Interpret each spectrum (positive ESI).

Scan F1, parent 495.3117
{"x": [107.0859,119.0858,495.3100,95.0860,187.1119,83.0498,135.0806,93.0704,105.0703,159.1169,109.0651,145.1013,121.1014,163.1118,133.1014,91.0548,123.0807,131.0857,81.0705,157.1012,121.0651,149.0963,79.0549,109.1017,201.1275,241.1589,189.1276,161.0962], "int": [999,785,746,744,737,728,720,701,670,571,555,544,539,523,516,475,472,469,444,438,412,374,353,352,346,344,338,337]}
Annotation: Tentative composition C31H43O5+. RT 12.0 min.
Annotated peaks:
  495.3100 C31H43O5+ (precursor)
  241.1589 C17H21O+
  201.1275 C14H17O+
  189.1276 C13H17O+
  187.1119 C13H15O+
  163.1118 C11H15O+
  161.0962 C11H13O+
  159.1169 C12H15+
  157.1012 C12H13+
  149.0963 C10H13O+
  145.1013 C11H13+
  135.0806 C9H11O+
  133.1014 C10H13+
  131.0857 C10H11+
  123.0807 C8H11O+
  121.1014 C9H13+
  121.0651 C8H9O+
  119.0858 C9H11+
  109.1017 C8H13+
  109.0651 C7H9O+
  107.0859 C8H11+
  105.0703 C8H9+
  95.0860 C7H11+
  93.0704 C7H9+
  91.0548 C7H7+
  83.0498 C5H7O+
  81.0705 C6H9+
  79.0549 C6H7+

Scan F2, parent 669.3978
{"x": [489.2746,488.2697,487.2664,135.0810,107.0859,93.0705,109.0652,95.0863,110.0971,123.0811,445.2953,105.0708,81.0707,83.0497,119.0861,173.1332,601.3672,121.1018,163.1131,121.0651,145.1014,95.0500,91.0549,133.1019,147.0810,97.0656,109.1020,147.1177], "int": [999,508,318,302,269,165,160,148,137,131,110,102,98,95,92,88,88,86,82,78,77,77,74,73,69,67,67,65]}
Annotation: Fragments with one fitting formula: 173.1332 C13H17+, 145.1014 C11H13+, 135.0810 C9H11O+, 121.1018 C9H13+, 121.0651 C8H9O+, 119.0861 C9H11+, 110.0971 C7H12N+, 109.0652 C7H9O+, 107.0859 C8H11+, 93.0705 C7H9+, 91.0549 C7H7+, 83.0497 C5H7O+. No formula scored well. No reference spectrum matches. RT 11.9 min.

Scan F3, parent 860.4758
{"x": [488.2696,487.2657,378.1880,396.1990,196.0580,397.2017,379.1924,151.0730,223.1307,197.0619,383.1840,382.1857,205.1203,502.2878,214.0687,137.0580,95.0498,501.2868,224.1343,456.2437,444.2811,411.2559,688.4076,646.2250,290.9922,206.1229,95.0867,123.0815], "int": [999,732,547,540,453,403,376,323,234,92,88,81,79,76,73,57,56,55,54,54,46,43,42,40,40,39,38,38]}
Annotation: [M+Na]+ of C44H71NO14; a weak lead is CC=CC1OC(O)(C(C)C(O)C(C)C2OC(=O)C(O)=CC(C)=CC(C)C(O)C(C)C(O)C(C)CC(C)=CC=CC2OC)CC(OC2CC(O)C(OC(N)=O)C(C)O2)C1C or something close to it. RT 11.8 min.
Structure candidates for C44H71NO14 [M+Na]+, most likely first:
  Concanamycin E, CC=CC1OC(O)(C(C)C(O)C(C)C2OC(=O)C(OC)=CC(C)=CC(C)C(O)CC(O)C(C)CC(C)=CC=CC2OC)CC(OC2CC(O)C(OC(N)=O)C(C)O2)C1C (0.27)
  CC=CC1OC(O)(C(C)C(O)C(C)C2OC(=O)C(OC)=CC(C)=CC(C)C(O)C(C)C(O)C(C)CC(C)=CC=CC2O)CC(OC2CC(O)C(OC(N)=O)C(C)O2)C1C (0.10)
  CC=CC1OC(O)(C(C)C(O)C(C)C2OC(=O)C(O)=CC(C)=CC(C)C(O)C(C)C(O)C(C)CC(C)=CC=CC2OC)CC(OC2CC(O)C(OC(N)=O)C(C)O2)C1C (0.03)
  not listed (0.60)
Annotated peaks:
  688.4076 C38H58NO10+
  502.2878 C21H44NO12+
  501.2868 C29H41O7+
  488.2696 C20H42NO12+
  456.2437 C19H38NO11+
  444.2811 C19H42NO10+
  397.2017 C24H29O5+
  396.1990 C18H31NNaO7+
  383.1840 C21H28NaO5+
  382.1857 C19H28NO7+
  223.1307 C11H20NaO3+
  214.0687 C7H13NNaO5+
  205.1203 C11H18NaO2+
  196.0580 C7H11NNaO4+
  151.0730 C7H12NaO2+
  137.0580 C6H10NaO2+
  95.0498 C6H7O+

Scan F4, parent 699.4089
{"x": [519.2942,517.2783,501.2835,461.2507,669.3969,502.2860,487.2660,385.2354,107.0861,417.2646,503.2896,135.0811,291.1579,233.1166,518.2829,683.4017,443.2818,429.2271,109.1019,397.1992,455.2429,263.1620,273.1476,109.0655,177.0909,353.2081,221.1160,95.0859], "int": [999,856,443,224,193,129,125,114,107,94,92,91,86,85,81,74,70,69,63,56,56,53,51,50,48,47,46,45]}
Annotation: Fragments with one fitting formula: 135.0811 C9H11O+, 107.0861 C8H11+. Candidate ion formulas, none certain: C42H53F2N4O3+ (90% of fragment height). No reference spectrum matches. RT 11.7 min.

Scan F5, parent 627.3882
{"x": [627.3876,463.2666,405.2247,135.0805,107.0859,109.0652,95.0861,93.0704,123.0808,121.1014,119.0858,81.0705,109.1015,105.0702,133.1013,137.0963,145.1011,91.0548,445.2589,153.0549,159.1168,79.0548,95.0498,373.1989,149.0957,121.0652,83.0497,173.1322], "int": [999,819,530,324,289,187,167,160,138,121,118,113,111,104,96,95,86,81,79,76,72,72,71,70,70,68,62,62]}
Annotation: Tentative composition C37H55O8+. This ion alone may not settle the call. RT 11.7 min.
Annotated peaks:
  627.3876 C37H55O8+ (precursor)
  445.2589 C26H37O6+
  173.1322 C13H17+
  159.1168 C12H15+
  153.0549 C8H9O3+
  149.0957 C10H13O+
  145.1011 C11H13+
  137.0963 C9H13O+
  135.0805 C9H11O+
  133.1013 C10H13+
  123.0808 C8H11O+
  121.1014 C9H13+
  121.0652 C8H9O+
  119.0858 C9H11+
  109.1015 C8H13+
  109.0652 C7H9O+
  107.0859 C8H11+
  105.0702 C8H9+
  95.0861 C7H11+
  95.0498 C6H7O+
  93.0704 C7H9+
  91.0548 C7H7+
  83.0497 C5H7O+
  81.0705 C6H9+
  79.0548 C6H7+

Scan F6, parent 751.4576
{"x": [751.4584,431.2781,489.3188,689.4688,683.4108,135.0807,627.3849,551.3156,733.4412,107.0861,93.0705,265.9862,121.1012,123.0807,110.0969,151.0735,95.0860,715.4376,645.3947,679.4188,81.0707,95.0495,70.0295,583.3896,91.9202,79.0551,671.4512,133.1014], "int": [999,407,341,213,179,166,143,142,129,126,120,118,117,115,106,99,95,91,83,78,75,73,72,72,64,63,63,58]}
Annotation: Neutral losses: 2 H2O to 715.4376. Fragments with one fitting formula: 135.0807 C9H11O+, 133.1014 C10H13+, 123.0807 C8H11O+, 121.1012 C9H13+, 110.0969 C7H12N+, 107.0861 C8H11+, 95.0860 C7H11+, 95.0495 C6H7O+, 93.0705 C7H9+. No formula scored well. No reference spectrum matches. RT 12.0 min.

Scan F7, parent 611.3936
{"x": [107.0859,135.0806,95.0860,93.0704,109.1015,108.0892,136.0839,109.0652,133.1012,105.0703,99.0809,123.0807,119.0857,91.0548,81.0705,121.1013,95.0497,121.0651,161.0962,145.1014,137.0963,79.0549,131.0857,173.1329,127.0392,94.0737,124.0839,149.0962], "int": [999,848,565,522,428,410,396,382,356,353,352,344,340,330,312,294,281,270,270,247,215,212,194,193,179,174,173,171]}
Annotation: Candidate ion formulas, none certain: C37H55O7+ (90% of fragment height). The first would be C37H54O7 as [M+H]+. Under C37H55O7+: fragment formulas: 173.1329 C13H17+, 161.0962 C11H13O+, 149.0962 C10H13O+, 145.1014 C11H13+, 137.0963 C9H13O+, 135.0806 C9H11O+, 133.1012 C10H13+, 131.0857 C10H11+, 127.0392 C6H7O3+, 123.0807 C8H11O+, 121.1013 C9H13+, 121.0651 C8H9O+, 119.0857 C9H11+, 109.1015 C8H13+, 109.0652 C7H9O+, 107.0859 C8H11+, 105.0703 C8H9+, 99.0809 C6H11O+, 95.0860 C7H11+, 95.0497 C6H7O+, 93.0704 C7H9+, 91.0548 C7H7+, 81.0705 C6H9+, 79.0549 C6H7+. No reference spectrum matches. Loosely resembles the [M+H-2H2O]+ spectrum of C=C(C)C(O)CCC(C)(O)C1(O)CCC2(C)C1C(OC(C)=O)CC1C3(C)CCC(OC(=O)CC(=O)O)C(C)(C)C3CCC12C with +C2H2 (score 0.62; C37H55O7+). RT 12.1 min.

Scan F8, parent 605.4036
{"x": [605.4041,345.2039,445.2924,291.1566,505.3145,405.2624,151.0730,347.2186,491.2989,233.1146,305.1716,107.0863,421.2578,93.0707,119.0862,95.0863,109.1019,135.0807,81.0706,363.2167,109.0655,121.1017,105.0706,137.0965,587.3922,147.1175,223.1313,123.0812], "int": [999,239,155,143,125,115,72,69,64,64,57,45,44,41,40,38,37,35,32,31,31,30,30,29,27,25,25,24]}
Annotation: C33H58NaO8+; most likely C33H58O8 as [M+Na]+. No structure assigned. RT 11.9 min.
Annotated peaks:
  605.4041 C33H58NaO8+ (precursor)
  587.3922 C33H56NaO7+ (loss of H2O)
  505.3145 C27H46NaO7+
  491.2989 C26H44NaO7+
  445.2924 C25H42NaO5+
  421.2578 C22H38NaO6+
  405.2624 C22H38NaO5+
  363.2167 C21H31O5+
  345.2039 C19H30NaO4+
  291.1566 C15H24NaO4+
  233.1146 C12H18NaO3+
  223.1313 C11H20NaO3+
  151.0730 C7H12NaO2+
  147.1175 C11H15+
  137.0965 C9H13O+
  135.0807 C9H11O+
  123.0812 C8H11O+
  121.1017 C9H13+
  119.0862 C9H11+
  109.1019 C8H13+
  109.0655 C7H9O+
  107.0863 C8H11+
  105.0706 C8H9+
  95.0863 C7H11+
  93.0707 C7H9+
  81.0706 C6H9+

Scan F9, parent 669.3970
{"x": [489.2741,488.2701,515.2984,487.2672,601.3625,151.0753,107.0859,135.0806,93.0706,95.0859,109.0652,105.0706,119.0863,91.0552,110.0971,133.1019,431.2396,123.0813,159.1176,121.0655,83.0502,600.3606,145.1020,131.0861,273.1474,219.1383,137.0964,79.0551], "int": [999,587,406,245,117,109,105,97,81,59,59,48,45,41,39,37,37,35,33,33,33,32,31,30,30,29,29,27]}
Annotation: Fragments with one fitting formula: 135.0806 C9H11O+, 109.0652 C7H9O+, 107.0859 C8H11+, 95.0859 C7H11+. No formula scored well. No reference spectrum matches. RT 12.0 min.

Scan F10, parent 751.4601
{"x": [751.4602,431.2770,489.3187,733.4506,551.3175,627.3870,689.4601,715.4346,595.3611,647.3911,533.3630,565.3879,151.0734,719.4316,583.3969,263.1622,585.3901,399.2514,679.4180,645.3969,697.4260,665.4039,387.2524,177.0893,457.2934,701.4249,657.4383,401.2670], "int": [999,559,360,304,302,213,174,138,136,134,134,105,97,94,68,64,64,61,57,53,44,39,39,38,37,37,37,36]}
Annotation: Tentative composition C39H68NaO12+. RT 11.8 min.
Structure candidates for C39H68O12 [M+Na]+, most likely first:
  CCC1(C2OC(C3OC(CO)(OCCOC)C(C)CC3C)CC2C)CCC(C2(C)CCC3(CC(O)C(C)C(C(C)C(OC)C(C)C(=O)O)O3)O2)O1 (0.10)
  not listed (0.90)
Annotated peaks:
  751.4602 C39H68NaO12+ (precursor)
  733.4506 C39H66NaO11+ (loss of H2O)
  689.4601 C38H66NaO9+ (loss of CH2O3)
  657.4383 C39H61O8+ (loss of H7NaO4)
  645.3969 C35H58NaO9+
  583.3969 C34H56NaO6+
  489.3187 C27H46NaO6+
  457.2934 C26H42NaO5+
  431.2770 C24H40NaO5+
  401.2670 C23H38NaO4+
  399.2514 C23H36NaO4+
  263.1622 C14H24NaO3+
  177.0893 C9H14NaO2+
  151.0734 C7H12NaO2+

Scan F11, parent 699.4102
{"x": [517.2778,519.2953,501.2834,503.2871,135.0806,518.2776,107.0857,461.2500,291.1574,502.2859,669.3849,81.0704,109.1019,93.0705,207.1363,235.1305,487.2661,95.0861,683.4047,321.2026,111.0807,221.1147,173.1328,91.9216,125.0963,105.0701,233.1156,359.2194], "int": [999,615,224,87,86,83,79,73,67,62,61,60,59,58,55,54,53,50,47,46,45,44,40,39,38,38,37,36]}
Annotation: Fragments with one fitting formula: 135.0806 C9H11O+, 107.0857 C8H11+, 93.0705 C7H9+, 81.0704 C6H9+. No formula scored well. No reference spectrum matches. RT 11.6 min.

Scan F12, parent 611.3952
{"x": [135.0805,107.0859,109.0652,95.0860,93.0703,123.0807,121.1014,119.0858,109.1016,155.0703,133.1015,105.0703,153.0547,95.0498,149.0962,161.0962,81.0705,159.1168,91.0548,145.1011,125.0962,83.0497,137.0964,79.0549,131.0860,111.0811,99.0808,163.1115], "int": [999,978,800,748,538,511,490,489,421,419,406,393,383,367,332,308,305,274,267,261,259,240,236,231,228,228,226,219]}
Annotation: Fragments with one fitting formula: 159.1168 C12H15+, 155.0703 C8H11O3+, 153.0547 C8H9O3+, 149.0962 C10H13O+, 145.1011 C11H13+, 137.0964 C9H13O+, 135.0805 C9H11O+, 133.1015 C10H13+, 131.0860 C10H11+, 125.0962 C8H13O+, 123.0807 C8H11O+, 121.1014 C9H13+, 119.0858 C9H11+, 111.0811 C7H11O+, 109.1016 C8H13+, 109.0652 C7H9O+, 107.0859 C8H11+, 105.0703 C8H9+, 99.0808 C6H11O+, 95.0860 C7H11+, 95.0498 C6H7O+, 93.0703 C7H9+, 91.0548 C7H7+, 83.0497 C5H7O+. Candidate ion formulas, none certain: C37H55O7+ (96% of fragment height). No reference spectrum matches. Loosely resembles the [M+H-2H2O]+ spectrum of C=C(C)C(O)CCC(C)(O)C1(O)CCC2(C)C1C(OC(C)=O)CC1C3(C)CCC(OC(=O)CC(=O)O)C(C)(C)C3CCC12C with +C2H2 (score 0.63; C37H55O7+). RT 11.9 min.

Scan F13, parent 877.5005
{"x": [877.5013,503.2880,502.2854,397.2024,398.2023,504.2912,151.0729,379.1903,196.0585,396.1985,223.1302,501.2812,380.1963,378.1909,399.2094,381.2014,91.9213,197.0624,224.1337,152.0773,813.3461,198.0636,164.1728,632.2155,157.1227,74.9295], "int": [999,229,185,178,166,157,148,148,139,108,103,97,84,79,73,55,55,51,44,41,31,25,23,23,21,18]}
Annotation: Tentative composition C44H74N2NaO14+. This ion alone may not settle the call. RT 12.1 min.
Annotated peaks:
  877.5013 C44H74N2NaO14+ (precursor)
  503.2880 C28H41NO7+•
  502.2854 C21H44NO12+
  501.2812 C24H41N2O9+
  398.2023 C16H32NO10+
  397.2024 C24H29O5+
  381.2014 C17H30N2NaO6+
  380.1963 C22H29NaO4+•
  379.1903 C24H27O4+
  378.1909 C20H28NO6+
  196.0585 C7H11NNaO4+
  157.1227 C9H17O2+
  151.0729 C7H12NaO2+

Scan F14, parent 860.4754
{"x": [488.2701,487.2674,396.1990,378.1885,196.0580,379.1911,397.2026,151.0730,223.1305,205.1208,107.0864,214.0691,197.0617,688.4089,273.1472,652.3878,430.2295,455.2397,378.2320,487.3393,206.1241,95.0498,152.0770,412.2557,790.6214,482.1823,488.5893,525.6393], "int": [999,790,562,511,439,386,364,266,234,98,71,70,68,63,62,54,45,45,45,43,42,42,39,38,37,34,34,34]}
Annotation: [M+Na]+ of C44H71NO14; a weak lead is CC=CC1OC(O)(C(C)C(O)C(C)C2OC(=O)C(O)=CC(C)=CC(C)C(O)C(C)C(O)C(C)CC(C)=CC=CC2OC)CC(OC2CC(O)C(OC(N)=O)C(C)O2)C1C or something close to it. RT 11.8 min.
Structure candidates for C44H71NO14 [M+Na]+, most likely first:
  Concanamycin E, CC=CC1OC(O)(C(C)C(O)C(C)C2OC(=O)C(OC)=CC(C)=CC(C)C(O)CC(O)C(C)CC(C)=CC=CC2OC)CC(OC2CC(O)C(OC(N)=O)C(C)O2)C1C (0.27)
  CC=CC1OC(O)(C(C)C(O)C(C)C2OC(=O)C(OC)=CC(C)=CC(C)C(O)C(C)C(O)C(C)CC(C)=CC=CC2O)CC(OC2CC(O)C(OC(N)=O)C(C)O2)C1C (0.10)
  CC=CC1OC(O)(C(C)C(O)C(C)C2OC(=O)C(O)=CC(C)=CC(C)C(O)C(C)C(O)C(C)CC(C)=CC=CC2OC)CC(OC2CC(O)C(OC(N)=O)C(C)O2)C1C (0.03)
  not listed (0.60)
Annotated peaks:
  652.3878 C29H59NNaO13+
  488.2701 C20H42NO12+
  487.3393 C28H48NaO5+
  487.2674 C26H40NaO7+
  430.2295 C17H36NO11+
  397.2026 C24H29O5+
  396.1990 C18H31NNaO7+
  379.1911 C24H27O4+
  378.1885 C18H29NNaO6+
  273.1472 C15H22NaO3+
  223.1305 C11H20NaO3+
  214.0691 C7H13NNaO5+
  205.1208 C11H18NaO2+
  196.0580 C7H11NNaO4+
  151.0730 C7H12NaO2+
  107.0864 C8H11+
  95.0498 C6H7O+

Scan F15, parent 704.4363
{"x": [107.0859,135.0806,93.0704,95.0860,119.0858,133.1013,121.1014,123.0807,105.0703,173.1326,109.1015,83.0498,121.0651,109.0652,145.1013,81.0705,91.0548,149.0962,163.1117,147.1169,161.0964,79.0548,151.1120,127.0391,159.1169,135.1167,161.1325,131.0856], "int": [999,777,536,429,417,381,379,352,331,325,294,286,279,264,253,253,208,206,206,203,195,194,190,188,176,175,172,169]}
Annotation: Tentative composition C39H62NO10+. RT 12.1 min.
Annotated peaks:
  173.1326 C13H17+
  163.1117 C11H15O+
  161.1325 C12H17+
  161.0964 C11H13O+
  159.1169 C12H15+
  151.1120 C10H15O+
  149.0962 C10H13O+
  147.1169 C11H15+
  145.1013 C11H13+
  135.1167 C10H15+
  135.0806 C9H11O+
  133.1013 C10H13+
  131.0856 C10H11+
  127.0391 C6H7O3+
  123.0807 C8H11O+
  121.1014 C9H13+
  121.0651 C8H9O+
  119.0858 C9H11+
  109.1015 C8H13+
  109.0652 C7H9O+
  107.0859 C8H11+
  105.0703 C8H9+
  95.0860 C7H11+
  93.0704 C7H9+
  91.0548 C7H7+
  83.0498 C5H7O+
  81.0705 C6H9+
  79.0548 C6H7+

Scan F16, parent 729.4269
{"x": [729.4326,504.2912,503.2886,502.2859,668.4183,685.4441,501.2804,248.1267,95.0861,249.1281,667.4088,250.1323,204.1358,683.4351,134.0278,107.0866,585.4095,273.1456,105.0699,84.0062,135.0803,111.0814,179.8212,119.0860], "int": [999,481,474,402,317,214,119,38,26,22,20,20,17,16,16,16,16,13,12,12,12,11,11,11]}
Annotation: Tentative composition C38H62N2NaO10+. RT 12.2 min.
Annotated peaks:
  729.4326 C38H62N2NaO10+ (precursor)
  503.2886 C28H41NO7+•
  249.1281 C18H17O+
  248.1267 C12H19NNaO3+
  95.0861 C7H11+

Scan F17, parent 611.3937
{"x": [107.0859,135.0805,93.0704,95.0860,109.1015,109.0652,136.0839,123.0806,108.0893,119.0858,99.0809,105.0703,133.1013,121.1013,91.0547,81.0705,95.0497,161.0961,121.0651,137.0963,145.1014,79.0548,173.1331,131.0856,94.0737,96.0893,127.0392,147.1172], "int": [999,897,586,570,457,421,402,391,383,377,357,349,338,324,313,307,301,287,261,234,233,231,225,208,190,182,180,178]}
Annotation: Candidate ion formulas, none certain: C37H55O7+ (90% of fragment height). The first would be C37H54O7 as [M+H]+. Under C37H55O7+: assigned ions: 173.1331 C13H17+, 161.0961 C11H13O+, 147.1172 C11H15+, 145.1014 C11H13+, 137.0963 C9H13O+, 135.0805 C9H11O+, 133.1013 C10H13+, 131.0856 C10H11+, 127.0392 C6H7O3+, 123.0806 C8H11O+, 121.1013 C9H13+, 121.0651 C8H9O+, 119.0858 C9H11+, 109.1015 C8H13+, 109.0652 C7H9O+, 107.0859 C8H11+, 105.0703 C8H9+, 99.0809 C6H11O+, 95.0860 C7H11+, 95.0497 C6H7O+, 93.0704 C7H9+, 91.0547 C7H7+, 81.0705 C6H9+, 79.0548 C6H7+. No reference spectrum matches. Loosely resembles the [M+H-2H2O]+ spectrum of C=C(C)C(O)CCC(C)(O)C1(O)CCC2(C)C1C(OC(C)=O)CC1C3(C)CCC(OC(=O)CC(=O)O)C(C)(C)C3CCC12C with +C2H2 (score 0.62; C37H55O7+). RT 12.1 min.

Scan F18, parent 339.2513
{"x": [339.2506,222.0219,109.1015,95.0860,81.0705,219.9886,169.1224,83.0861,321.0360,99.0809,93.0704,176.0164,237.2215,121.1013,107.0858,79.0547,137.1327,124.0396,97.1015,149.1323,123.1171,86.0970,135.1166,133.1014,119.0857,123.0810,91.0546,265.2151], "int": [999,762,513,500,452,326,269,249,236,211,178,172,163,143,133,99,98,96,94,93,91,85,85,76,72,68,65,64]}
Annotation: Fragments with one fitting formula: 169.1224 C10H17O2+, 149.1323 C11H17+, 137.1327 C10H17+, 135.1166 C10H15+, 133.1014 C10H13+, 124.0396 C6H6NO2+, 123.1171 C9H15+, 123.0810 C8H11O+, 121.1013 C9H13+, 119.0857 C9H11+, 109.1015 C8H13+, 107.0858 C8H11+, 99.0809 C6H11O+, 97.1015 C7H13+, 95.0860 C7H11+, 93.0704 C7H9+, 91.0546 C7H7+, 86.0970 C5H12N+, 83.0861 C6H11+, 79.0547 C6H7+. No formula scored well. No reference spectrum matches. RT 11.7 min.

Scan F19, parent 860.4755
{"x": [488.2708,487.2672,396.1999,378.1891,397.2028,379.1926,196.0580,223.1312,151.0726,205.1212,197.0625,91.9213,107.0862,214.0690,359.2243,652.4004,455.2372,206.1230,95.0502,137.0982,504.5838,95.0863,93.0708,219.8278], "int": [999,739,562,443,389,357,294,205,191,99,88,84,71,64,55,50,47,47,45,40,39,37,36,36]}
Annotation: [M+Na]+ of C44H71NO14; a weak lead is CC=CC1OC(O)(C(C)C(O)C(C)C2OC(=O)C(O)=CC(C)=CC(C)C(O)C(C)C(O)C(C)CC(C)=CC=CC2OC)CC(OC2CC(O)C(OC(N)=O)C(C)O2)C1C or something close to it. RT 11.9 min.
Structure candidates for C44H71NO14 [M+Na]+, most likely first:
  Concanamycin E, CC=CC1OC(O)(C(C)C(O)C(C)C2OC(=O)C(OC)=CC(C)=CC(C)C(O)CC(O)C(C)CC(C)=CC=CC2OC)CC(OC2CC(O)C(OC(N)=O)C(C)O2)C1C (0.27)
  CC=CC1OC(O)(C(C)C(O)C(C)C2OC(=O)C(OC)=CC(C)=CC(C)C(O)C(C)C(O)C(C)CC(C)=CC=CC2O)CC(OC2CC(O)C(OC(N)=O)C(C)O2)C1C (0.10)
  CC=CC1OC(O)(C(C)C(O)C(C)C2OC(=O)C(O)=CC(C)=CC(C)C(O)C(C)C(O)C(C)CC(C)=CC=CC2OC)CC(OC2CC(O)C(OC(N)=O)C(C)O2)C1C (0.03)
  not listed (0.60)
Annotated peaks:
  488.2708 C20H42NO12+
  487.2672 C26H40NaO7+
  455.2372 C34H31O+
  397.2028 C24H29O5+
  396.1999 C18H31NNaO7+
  378.1891 C18H29NNaO6+
  223.1312 C11H20NaO3+
  214.0690 C7H13NNaO5+
  205.1212 C11H18NaO2+
  196.0580 C7H11NNaO4+
  151.0726 C7H12NaO2+
  107.0862 C8H11+
  95.0502 C6H7O+

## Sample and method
Sample origin: Streptomyces scabies
Mass spectrometer: Q Exactive
Genotype: wild type
Extract: methanol
Medium: YMS
Data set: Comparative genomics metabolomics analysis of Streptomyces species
